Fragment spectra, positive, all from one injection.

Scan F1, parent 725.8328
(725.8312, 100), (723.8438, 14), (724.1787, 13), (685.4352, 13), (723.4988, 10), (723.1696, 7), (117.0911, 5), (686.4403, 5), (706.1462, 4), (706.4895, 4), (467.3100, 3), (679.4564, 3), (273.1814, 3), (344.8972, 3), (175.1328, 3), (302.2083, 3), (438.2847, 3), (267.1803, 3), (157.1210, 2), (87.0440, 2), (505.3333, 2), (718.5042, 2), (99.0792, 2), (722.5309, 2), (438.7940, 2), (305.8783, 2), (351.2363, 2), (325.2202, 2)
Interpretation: Fragments with one fitting formula: 117.0911 C6H13O2+, 87.0440 C4H7O2+. Retention 10.8 min.

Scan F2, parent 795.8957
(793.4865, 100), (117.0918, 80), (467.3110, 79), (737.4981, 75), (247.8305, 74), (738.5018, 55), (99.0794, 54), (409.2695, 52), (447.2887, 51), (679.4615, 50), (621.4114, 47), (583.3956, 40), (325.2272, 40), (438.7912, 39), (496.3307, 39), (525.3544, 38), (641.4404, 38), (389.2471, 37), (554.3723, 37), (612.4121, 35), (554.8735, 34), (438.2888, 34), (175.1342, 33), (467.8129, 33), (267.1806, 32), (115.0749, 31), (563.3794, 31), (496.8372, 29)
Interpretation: Fragments with one fitting formula: 117.0918 C6H13O2+. Retention 10.5 min.

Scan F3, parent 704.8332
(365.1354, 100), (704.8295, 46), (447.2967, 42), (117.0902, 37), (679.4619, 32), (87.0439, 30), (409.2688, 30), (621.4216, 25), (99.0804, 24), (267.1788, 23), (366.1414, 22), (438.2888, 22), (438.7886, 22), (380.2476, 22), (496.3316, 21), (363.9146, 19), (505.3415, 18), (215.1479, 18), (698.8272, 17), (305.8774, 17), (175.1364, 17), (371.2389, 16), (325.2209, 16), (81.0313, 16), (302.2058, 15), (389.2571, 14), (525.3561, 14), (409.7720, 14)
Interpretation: Fragments with one fitting formula: 99.0804 C6H11O+, 87.0439 C4H7O2+. Retention 10.5 min.

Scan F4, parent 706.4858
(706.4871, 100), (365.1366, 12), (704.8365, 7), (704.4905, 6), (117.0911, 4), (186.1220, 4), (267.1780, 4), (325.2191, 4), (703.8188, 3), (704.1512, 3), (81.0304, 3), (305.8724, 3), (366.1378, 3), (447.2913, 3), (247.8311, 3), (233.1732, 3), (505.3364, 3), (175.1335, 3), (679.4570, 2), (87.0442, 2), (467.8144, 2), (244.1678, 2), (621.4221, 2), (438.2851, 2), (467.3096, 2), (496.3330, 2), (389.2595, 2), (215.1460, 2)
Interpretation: Fragments with one fitting formula: 117.0911 C6H13O2+, 87.0442 C4H7O2+. Retention 10.5 min.

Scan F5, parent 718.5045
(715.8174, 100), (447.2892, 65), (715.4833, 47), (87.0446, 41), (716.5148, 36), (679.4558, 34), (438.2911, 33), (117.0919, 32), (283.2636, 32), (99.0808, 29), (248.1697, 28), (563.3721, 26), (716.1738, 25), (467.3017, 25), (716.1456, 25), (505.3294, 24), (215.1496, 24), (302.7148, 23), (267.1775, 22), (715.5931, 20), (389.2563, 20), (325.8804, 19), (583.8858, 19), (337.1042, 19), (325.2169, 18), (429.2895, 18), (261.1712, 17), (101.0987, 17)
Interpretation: Fragments with one fitting formula: 99.0808 C6H11O+, 87.0446 C4H7O2+. Retention 10.8 min.

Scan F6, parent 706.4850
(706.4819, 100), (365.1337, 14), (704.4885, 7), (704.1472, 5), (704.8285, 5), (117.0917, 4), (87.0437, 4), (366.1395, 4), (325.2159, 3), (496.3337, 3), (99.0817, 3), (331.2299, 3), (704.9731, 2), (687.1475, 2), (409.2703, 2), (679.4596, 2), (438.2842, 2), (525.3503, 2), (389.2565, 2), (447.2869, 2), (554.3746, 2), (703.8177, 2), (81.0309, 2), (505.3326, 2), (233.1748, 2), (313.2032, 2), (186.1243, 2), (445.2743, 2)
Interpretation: Fragments with one fitting formula: 117.0917 C6H13O2+, 87.0437 C4H7O2+. Retention 10.5 min.

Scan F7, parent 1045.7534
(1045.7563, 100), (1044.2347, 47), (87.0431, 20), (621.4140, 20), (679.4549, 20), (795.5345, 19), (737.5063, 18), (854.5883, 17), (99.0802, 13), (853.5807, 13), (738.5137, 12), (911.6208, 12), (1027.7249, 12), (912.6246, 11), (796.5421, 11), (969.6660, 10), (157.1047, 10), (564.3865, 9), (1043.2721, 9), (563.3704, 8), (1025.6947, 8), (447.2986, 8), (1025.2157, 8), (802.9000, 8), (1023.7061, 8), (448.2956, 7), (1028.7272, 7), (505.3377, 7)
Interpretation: Neutral losses: NH3 to 1028.7272. Fragments with one fitting formula: 87.0431 C4H7O2+. Retention 10.6 min.

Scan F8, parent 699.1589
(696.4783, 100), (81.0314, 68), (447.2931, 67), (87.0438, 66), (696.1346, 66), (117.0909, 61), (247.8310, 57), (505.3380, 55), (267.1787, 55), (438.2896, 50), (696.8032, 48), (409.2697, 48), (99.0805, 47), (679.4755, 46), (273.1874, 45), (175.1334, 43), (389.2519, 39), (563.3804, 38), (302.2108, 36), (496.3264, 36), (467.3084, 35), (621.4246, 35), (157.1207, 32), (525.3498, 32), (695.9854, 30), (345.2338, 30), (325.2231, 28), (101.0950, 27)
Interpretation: Fragments with one fitting formula: 99.0805 C6H11O+, 87.0438 C4H7O2+. Retention 10.5 min.

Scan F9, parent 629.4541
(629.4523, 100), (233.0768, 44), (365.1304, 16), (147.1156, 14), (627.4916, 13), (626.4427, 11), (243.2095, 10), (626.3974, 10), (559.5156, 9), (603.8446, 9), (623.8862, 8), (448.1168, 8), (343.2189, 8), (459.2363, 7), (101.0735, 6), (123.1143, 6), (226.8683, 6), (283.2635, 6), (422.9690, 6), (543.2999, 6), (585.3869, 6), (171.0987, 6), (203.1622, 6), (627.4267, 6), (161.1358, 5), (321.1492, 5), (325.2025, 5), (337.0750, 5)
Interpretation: Tentative composition C37H61N2O6+. This scan alone may not settle the call. Retention 10.8 min.

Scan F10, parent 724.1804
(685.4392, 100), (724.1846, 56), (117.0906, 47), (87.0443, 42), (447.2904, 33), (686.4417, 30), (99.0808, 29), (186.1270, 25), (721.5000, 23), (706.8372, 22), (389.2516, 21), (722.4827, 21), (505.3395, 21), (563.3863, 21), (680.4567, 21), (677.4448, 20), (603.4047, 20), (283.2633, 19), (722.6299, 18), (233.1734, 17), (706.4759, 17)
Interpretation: Fragments with one fitting formula: 99.0808 C6H11O+, 87.0443 C4H7O2+. Retention 10.8 min.

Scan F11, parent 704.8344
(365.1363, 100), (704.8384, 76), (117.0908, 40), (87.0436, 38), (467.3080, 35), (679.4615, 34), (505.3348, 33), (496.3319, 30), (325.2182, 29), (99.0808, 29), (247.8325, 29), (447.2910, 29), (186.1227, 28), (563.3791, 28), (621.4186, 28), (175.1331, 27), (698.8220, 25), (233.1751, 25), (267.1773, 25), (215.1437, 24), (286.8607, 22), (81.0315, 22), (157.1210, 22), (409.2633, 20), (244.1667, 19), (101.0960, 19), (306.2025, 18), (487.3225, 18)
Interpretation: Fragments with one fitting formula: 101.0960 C6H13O+, 99.0808 C6H11O+, 87.0436 C4H7O2+. Retention 10.5 min.

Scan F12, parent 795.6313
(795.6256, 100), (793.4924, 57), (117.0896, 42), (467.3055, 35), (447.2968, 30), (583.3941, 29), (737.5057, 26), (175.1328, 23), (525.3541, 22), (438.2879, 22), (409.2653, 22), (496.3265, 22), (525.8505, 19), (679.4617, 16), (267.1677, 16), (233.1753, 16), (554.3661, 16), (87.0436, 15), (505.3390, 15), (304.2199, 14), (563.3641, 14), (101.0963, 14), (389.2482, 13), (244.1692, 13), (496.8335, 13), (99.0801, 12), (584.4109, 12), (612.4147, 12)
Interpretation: Fragments with one fitting formula: 101.0963 C6H13O+, 87.0436 C4H7O2+. Retention 10.6 min.

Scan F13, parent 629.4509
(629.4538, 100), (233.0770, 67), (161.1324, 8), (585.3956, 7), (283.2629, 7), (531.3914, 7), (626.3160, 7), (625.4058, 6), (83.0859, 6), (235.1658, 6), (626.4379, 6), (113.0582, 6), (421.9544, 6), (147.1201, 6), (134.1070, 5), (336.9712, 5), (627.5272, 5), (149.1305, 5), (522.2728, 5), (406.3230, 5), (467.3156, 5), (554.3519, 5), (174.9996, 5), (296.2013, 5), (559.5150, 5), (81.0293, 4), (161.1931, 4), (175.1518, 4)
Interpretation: Tentative composition C37H61N2O6+. This scan alone may not settle the call. Retention 10.8 min.
Peaks: 629.4538 C37H61N2O6+ precursor | 467.3156 C30H43O4+ | 296.2013 C20H26NO+ | 283.2629 C18H35O2+ | 235.1658 C10H23N2O4+ | 233.0770 C8H13N2O6+ | 161.1324 C12H17+ | 83.0859 C6H11+

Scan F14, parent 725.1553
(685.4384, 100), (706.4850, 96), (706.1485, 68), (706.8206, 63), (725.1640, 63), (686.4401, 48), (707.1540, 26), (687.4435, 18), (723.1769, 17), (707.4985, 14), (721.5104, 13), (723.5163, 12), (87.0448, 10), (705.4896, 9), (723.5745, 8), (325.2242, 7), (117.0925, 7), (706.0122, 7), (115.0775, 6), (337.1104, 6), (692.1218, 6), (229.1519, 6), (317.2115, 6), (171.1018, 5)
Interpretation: Fragments with one fitting formula: 171.1018 C9H15O3+, 87.0448 C4H7O2+. Retention 10.6 min.

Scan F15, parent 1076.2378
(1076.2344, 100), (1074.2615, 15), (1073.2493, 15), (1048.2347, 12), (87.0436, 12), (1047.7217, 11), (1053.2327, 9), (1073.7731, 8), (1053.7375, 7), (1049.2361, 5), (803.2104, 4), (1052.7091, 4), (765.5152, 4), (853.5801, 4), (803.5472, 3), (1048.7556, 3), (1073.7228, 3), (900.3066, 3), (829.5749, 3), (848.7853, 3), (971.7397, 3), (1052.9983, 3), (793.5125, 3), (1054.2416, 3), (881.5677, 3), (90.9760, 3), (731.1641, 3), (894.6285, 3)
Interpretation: Fragments with one fitting formula: 87.0436 C4H7O2+. Retention 10.7 min.

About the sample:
Sample origin: Homo sapiens
Acquired on: maXis
Preparation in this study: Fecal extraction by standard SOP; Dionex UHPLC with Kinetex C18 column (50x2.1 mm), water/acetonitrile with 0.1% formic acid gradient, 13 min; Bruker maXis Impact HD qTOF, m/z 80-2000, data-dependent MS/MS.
Run details: material: feces
Dataset: Danone fermentation study
Repository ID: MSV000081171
